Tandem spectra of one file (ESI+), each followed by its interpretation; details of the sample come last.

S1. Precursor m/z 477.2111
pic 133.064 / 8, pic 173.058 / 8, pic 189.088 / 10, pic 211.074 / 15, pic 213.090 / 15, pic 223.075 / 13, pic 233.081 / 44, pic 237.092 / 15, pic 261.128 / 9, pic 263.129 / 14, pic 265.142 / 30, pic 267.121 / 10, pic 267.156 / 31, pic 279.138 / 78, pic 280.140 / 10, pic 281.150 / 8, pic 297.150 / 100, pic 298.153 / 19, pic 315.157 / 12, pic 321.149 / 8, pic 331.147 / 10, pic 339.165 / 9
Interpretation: The ion is C25H33O9+. A better scan would help confirm this. Confidence 0.90. Elutes at 3.3 min.
Peaks: 339.165 = C14H27O9+ | 297.150 = C19H21O3+ | 279.138 = C19H19O2+ | 263.129 = C15H19O4+ | 261.128 = C19H17O+ | 237.092 = C16H13O2+ | 233.081 = C13H13O4+ | 223.075 = C15H11O2+ | 133.064 = C9H9O+

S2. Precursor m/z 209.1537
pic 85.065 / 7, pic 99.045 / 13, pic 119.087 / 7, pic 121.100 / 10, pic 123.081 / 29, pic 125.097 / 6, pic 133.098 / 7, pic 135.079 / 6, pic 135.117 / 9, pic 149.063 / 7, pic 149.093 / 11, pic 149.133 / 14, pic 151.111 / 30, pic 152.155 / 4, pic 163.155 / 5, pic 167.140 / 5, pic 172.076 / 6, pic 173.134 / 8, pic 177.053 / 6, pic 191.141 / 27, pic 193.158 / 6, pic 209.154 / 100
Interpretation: Likely formula C13H20O2 ([M+H]+, ion C13H21O2+). Elutes at 3.1 min.

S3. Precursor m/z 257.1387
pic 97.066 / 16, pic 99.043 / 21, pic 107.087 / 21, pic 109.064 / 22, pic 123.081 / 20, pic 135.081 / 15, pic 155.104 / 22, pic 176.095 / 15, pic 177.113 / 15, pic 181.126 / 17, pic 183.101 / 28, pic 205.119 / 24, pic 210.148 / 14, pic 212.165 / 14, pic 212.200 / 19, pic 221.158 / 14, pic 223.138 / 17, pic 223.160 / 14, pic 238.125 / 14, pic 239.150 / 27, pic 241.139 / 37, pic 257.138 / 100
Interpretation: Ion formula probably C13H21O5+. This ion alone may not settle the call. Much of the strong signal is not assigned to this ion. Elutes at 3.3 min.

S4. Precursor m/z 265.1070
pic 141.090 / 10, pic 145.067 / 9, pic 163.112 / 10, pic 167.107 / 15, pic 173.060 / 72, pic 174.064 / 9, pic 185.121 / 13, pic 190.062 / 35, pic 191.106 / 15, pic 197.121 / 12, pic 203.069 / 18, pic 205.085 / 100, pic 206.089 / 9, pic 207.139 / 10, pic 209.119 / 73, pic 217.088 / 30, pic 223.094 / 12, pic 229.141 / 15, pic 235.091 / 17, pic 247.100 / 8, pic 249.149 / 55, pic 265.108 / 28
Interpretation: Ion formula probably C14H17O5+. A better scan would help confirm this. Elutes at 3.2 min.

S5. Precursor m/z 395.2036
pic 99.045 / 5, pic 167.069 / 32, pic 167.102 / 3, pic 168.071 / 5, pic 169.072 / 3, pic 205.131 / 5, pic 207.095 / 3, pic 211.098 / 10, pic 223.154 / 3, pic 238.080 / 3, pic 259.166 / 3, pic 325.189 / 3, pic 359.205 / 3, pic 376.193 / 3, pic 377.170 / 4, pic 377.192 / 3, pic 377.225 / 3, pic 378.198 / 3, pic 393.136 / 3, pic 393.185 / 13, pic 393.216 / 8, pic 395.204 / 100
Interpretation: Ion formula probably C19H32NaO7+. This ion alone may not settle the call. Elutes at 3.2 min.

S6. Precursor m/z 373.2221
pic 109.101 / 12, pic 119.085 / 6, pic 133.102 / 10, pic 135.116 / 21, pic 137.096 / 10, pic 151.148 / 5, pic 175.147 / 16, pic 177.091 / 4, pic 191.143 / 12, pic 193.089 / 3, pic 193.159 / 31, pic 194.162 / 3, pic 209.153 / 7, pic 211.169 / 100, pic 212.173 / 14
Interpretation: [M+H]+ of C19H32O7; a weak lead is CC1=C(CCC(C)OC2OC(CO)C(O)C(O)C2O)C(C)(C)CC(=O)C1 or something close to it. Likely class: Fatty Acyls. Confidence 0.55. Elutes at 3.2 min.
Peaks: 211.169 = C13H23O2+ | 193.159 = C13H21O+ | 191.143 = C13H19O+ | 151.148 = C11H19+ | 137.096 = C9H13O+ | 135.116 = C10H15+ | 133.102 = C10H13+ | 119.085 = C9H11+ | 109.101 = C8H13+
Structure candidates for C19H32O7 [M+H]+, most likely first: 0.55 CC1=C(CCC(C)OC2OC(CO)C(O)C(O)C2O)C(C)(C)CC(=O)C1 | 0.45 something else

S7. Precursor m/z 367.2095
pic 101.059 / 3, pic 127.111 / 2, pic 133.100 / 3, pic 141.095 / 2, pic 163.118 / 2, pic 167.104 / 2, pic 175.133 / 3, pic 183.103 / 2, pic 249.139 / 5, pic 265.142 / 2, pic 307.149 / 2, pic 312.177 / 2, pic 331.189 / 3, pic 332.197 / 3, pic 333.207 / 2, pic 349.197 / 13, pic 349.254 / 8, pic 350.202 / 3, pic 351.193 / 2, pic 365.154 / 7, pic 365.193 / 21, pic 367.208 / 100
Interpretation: Ion formula probably C18H32NaO6+. Elutes at 3.3 min.

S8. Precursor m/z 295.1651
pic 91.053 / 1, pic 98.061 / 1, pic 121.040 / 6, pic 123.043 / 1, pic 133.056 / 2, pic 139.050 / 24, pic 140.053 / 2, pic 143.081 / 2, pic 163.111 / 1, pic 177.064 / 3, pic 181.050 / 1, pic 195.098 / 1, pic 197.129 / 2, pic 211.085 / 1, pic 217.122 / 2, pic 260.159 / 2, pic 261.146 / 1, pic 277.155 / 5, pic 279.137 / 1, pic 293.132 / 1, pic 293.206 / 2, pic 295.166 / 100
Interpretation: Likely formula C15H22N2O4 ([M+H]+, ion C15H23N2O4+). Confidence 0.82. Elutes at 3.1 min.
Peaks: 295.166 = C15H23N2O4+ precursor | 277.155 = C15H21N2O3+ (loss of H2O) | 217.122 = C14H17O2+ (loss of CH6N2O2) | 197.129 = C10H17N2O2+ (loss of C5H6O2) | 181.050 = C9H9O4+ | 143.081 = C6H11N2O2+ | 139.050 = C6H7N2O2+ | 121.040 = C6H5N2O+ | 98.061 = C5H8NO+

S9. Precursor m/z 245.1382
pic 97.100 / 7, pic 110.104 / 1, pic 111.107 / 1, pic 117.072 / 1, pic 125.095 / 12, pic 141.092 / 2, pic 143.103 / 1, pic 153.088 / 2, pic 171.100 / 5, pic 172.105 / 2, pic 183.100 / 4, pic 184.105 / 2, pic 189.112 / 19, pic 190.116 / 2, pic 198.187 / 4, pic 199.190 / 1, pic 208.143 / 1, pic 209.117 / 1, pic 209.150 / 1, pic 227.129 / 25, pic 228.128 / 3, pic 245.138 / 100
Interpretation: The ion is C12H21O5+. A better scan would help confirm this. Confidence 0.94. Elutes at 3.1 min.
Peaks: 245.138 = C12H21O5+ precursor | 227.129 = C12H19O4+ (loss of H2O) | 209.117 = C12H17O3+ (loss of 2 H2O) | 189.112 = C9H17O4+ (loss of C3H4O) | 141.092 = C8H13O2+ | 97.100 = C7H13+

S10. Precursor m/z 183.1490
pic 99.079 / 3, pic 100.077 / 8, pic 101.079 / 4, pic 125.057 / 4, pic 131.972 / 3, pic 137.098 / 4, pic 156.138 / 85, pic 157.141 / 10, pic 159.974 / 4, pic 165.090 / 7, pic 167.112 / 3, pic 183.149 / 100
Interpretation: Likely formula C10H18N2O ([M+H]+, ion C10H19N2O+). A better scan would help confirm this. Confidence 0.89. Elutes at 3.3 min.
Peaks: 183.149 = C10H19N2O+ precursor | 156.138 = C9H18NO+ (loss of HCN) | 100.077 = C5H10NO+ (loss of C5H9N)

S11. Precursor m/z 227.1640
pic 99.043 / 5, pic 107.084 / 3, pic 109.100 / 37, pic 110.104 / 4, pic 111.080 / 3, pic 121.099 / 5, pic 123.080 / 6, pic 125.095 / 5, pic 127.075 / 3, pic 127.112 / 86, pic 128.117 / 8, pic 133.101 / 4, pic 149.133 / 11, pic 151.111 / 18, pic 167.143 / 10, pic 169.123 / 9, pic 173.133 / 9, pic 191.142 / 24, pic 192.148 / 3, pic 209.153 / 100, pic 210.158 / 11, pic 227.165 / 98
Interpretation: Likely formula C13H22O3 ([M+H]+, ion C13H23O3+). Confidence 0.88. Elutes at 3.0 min.
Peaks: 227.165 = C13H23O3+ precursor | 209.153 = C13H21O2+ (loss of H2O) | 173.133 = C13H17+ (loss of 3 H2O) | 169.123 = C10H17O2+ (loss of C3H6O) | 167.143 = C11H19O+ (loss of C2H4O2) | 151.111 = C10H15O+ (loss of C3H8O2) | 149.133 = C11H17+ (loss of C2H6O3) | 127.112 = C8H15O+ | 99.043 = C5H7O2+
Structure candidates for C13H22O3 [M+H]+, most likely first: 0.19 6,6-dimethyl-2,5,10-undecanetrione, CC(=O)CCCC(C)(C)C(=O)CCC(C)=O | 0.81 something else

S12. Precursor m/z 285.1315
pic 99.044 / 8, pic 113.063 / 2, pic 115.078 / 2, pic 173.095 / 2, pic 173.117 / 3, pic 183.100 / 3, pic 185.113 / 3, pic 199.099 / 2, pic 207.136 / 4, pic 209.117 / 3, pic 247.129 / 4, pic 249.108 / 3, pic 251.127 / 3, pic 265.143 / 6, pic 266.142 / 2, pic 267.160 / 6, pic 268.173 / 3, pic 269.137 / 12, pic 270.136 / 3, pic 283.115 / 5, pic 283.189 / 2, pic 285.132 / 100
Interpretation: Ion formula probably C12H22NaO6+. This ion alone may not settle the call. Elutes at 3.1 min.

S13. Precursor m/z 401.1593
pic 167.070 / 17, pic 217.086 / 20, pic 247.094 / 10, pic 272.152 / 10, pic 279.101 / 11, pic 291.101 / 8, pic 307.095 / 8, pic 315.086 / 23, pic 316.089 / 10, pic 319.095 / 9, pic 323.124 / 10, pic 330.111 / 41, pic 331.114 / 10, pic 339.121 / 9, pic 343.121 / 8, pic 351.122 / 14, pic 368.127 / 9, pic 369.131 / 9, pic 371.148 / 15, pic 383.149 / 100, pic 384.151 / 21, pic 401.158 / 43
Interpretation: [M+H-H2O]+ of C22H26O8; best candidate, uncertain: syringaresinol, COc1cc(C2OCC3C(c4cc(OC)c(O)c(OC)c4)OCC23)cc(OC)c1O. Confidence 0.55. Elutes at 3.2 min.
Peaks: 401.158 = C22H25O7+ precursor | 383.149 = C22H23O6+ (loss of H2O) | 371.148 = C21H23O6+ (loss of CH2O) | 351.122 = C21H19O5+ (loss of CH6O2) | 330.111 = C18H18O6+• | 315.086 = C17H15O6+ (loss of C5H10O) | 291.101 = C19H15O3+ | 279.101 = C18H15O3+ | 217.086 = C13H13O3+ | 167.070 = C9H11O3+
Structure candidates for C22H26O8 [M+H-H2O]+, most likely first: 0.55 syringaresinol, COc1cc(C2OCC3C(c4cc(OC)c(O)c(OC)c4)OCC23)cc(OC)c1O | 0.45 something else

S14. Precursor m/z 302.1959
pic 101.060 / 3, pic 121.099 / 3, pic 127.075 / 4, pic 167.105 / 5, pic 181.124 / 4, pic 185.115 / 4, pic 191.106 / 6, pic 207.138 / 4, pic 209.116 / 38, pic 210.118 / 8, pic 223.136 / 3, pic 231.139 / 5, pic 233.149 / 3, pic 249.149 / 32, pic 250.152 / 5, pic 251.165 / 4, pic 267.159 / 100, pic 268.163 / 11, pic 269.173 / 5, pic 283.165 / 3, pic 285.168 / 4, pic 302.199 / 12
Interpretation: Ion formula probably C15H28NO5+. A better scan would help confirm this. Confidence 0.89. Elutes at 3.2 min.
Peaks: 302.199 = C15H28NO5+ precursor | 267.159 = C15H23O4+ (loss of H2O + NH3) | 249.149 = C15H21O3+ (loss of 2 H2O + NH3) | 231.139 = C15H19O2+ (loss of H9NO3) | 207.138 = C13H19O2+ (loss of C2H9NO3) | 191.106 = C12H15O2+ | 127.075 = C7H11O2+

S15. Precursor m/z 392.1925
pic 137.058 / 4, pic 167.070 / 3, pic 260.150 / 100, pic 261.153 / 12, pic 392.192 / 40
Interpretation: Likely magnesium adduct ion: MgC16H33N2O5Cl+. Confidence 0.54. Elutes at 3.0 min.

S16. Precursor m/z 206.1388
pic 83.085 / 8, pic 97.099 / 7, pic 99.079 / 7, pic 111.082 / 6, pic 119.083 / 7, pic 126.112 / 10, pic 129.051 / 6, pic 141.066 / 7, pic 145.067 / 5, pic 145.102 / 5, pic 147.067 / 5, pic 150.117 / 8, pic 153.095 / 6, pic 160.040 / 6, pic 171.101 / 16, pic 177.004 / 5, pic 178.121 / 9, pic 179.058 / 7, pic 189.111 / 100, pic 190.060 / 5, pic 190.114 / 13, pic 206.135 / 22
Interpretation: The ion is C9H20NO4+. A better scan would help confirm this. Elutes at 3.2 min.

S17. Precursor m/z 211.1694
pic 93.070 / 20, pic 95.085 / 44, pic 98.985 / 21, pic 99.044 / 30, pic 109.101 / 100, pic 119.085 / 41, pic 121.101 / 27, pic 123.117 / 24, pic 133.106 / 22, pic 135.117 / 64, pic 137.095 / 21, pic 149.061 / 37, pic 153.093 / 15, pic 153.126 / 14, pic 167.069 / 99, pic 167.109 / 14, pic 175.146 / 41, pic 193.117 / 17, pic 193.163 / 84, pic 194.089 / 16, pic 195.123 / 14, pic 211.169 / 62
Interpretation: The ion is C13H23O2+. May be an in-source fragment. Elutes at 3.2 min.

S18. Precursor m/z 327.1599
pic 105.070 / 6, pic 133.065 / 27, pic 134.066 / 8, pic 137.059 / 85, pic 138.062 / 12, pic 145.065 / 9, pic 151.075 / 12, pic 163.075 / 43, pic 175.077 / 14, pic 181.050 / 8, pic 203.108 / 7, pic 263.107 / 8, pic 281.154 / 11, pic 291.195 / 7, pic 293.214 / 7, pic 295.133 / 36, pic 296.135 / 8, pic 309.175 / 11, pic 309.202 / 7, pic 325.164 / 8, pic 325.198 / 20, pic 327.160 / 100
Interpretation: [M+H-2H2O]+ of C20H26O6; best candidate, uncertain: Secoisolariciresinol, COc1cc(CC(CO)C(CO)Cc2ccc(O)c(OC)c2)ccc1O. Confidence 0.61. Elutes at 3.1 min.
Peaks: 327.160 = C20H23O4+ precursor | 295.133 = C19H19O3+ (loss of CH4O) | 281.154 = C19H21O2+ (loss of CH2O2) | 263.107 = C18H15O2+ (loss of C2H8O2) | 203.108 = C13H15O2+ | 181.050 = C9H9O4+ | 163.075 = C10H11O2+ | 151.075 = C9H11O2+ | 145.065 = C10H9O+ | 137.059 = C8H9O2+ | 133.065 = C9H9O+ | 105.070 = C8H9+
Structure candidates, most likely first: 0.61 Secoisolariciresinol, COc1cc(CC(CO)C(CO)Cc2ccc(O)c(OC)c2)ccc1O as [M+H-2H2O]+ | 0.05 3,4-Divanillyltetrahydrofuran, COc1cc(CC2COCC2Cc2ccc(O)c(OC)c2)ccc1O as [M+H-H2O]+ | 0.04 CC=Cc1cc(OC)c2c(c1)C(C)C(c1ccc(O)c(OC)c1)O2 as [M+H]+ | 0.30 something else

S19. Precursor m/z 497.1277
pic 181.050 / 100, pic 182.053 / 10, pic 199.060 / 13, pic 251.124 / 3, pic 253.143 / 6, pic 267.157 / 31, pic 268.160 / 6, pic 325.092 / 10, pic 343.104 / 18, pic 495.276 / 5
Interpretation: Likely formula C22H24O13 ([M+H]+, ion C22H25O13+). Likely class: Tannins. Confidence 0.98. Elutes at 3.1 min.
Peaks: 343.104 = C15H19O9+ | 325.092 = C15H17O8+ | 253.143 = C14H21O4+ | 199.060 = C9H11O5+ | 181.050 = C9H9O4+
Structure candidates for C22H24O13 [M+H]+, most likely first: 0.24 COc1cc(C(=O)OCC2OC(Oc3ccc(O)c(C(=O)O)c3)C(O)C(O)C2O)cc(OC)c1O | 0.76 something else

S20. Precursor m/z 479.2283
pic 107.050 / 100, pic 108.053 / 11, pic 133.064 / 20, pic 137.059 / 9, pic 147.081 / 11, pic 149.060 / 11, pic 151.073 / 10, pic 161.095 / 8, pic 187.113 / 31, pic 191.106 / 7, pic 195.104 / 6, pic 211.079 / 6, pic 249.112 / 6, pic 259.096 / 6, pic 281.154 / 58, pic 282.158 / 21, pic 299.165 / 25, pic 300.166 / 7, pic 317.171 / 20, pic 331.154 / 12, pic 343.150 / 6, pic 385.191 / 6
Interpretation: [M+H]+ of C25H34O9; a weak lead is OCC1OC(OC(CCc2ccc(O)cc2)CC(O)CCc2ccc(O)cc2)C(O)C(O)C1O or something close to it. Confidence 0.51. Elutes at 3.3 min.
Peaks: 331.154 = C19H23O5+ | 299.165 = C19H23O3+ | 281.154 = C19H21O2+ | 259.096 = C15H15O4+ | 249.112 = C14H17O4+ | 191.106 = C12H15O2+ | 149.060 = C9H9O2+ | 147.081 = C10H11O+ | 137.059 = C8H9O2+ | 133.064 = C9H9O+ | 107.050 = C7H7O+
Structure candidates for C25H34O9 [M+H]+, most likely first: 0.32 OCC1OC(OC(CCc2ccc(O)cc2)CC(O)CCc2ccc(O)cc2)C(O)C(O)C1O | 0.04 OCC1OC(OC(CCc2ccc(O)cc2)C(O)CCCc2ccc(O)cc2)C(O)C(O)C1O | 0.64 something else

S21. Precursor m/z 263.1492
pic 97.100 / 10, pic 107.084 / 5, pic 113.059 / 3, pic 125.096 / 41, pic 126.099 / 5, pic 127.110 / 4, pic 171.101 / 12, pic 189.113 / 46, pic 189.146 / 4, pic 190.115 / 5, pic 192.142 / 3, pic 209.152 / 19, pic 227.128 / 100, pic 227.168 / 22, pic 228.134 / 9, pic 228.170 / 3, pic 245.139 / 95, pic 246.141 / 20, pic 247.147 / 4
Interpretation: Likely formula C12H22O6 ([M+H]+, ion C12H23O6+). Likely class: Hydroxy acids and derivatives. A better scan would help confirm this. Confidence 0.93. Elutes at 3.1 min.
Peaks: 245.139 = C12H21O5+ (loss of H2O) | 227.128 = C12H19O4+ (loss of 2 H2O) | 189.113 = C9H17O4+ (loss of C3H6O2) | 171.101 = C9H15O3+ (loss of C3H8O3) | 125.096 = C8H13O+

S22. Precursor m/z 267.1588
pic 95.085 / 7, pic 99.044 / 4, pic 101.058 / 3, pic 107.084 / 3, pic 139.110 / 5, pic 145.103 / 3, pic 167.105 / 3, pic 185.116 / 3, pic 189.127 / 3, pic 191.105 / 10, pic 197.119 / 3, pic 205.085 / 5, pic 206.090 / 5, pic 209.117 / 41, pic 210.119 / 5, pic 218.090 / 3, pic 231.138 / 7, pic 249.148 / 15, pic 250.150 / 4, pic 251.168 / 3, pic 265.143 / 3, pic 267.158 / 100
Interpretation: Likely formula C15H22O4 ([M+H]+, ion C15H23O4+). A better scan would help confirm this. Confidence 0.71. Elutes at 3.2 min.
Peaks: 267.158 = C15H23O4+ precursor | 249.148 = C15H21O3+ (loss of H2O) | 231.138 = C15H19O2+ (loss of 2 H2O) | 209.117 = C12H17O3+ (loss of C3H6O) | 189.127 = C13H17O+ (loss of C2H6O3) | 99.044 = C5H7O2+ | 95.085 = C7H11+
Structure candidates for C15H22O4 [M+H]+, most likely first: 0.11 CC1=COC2OC3(C)CCC4C(C)CCC1C24OO3 | 0.89 something else

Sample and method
Study organism: Homo sapiens
Mass spectrometer: maXis
Preparation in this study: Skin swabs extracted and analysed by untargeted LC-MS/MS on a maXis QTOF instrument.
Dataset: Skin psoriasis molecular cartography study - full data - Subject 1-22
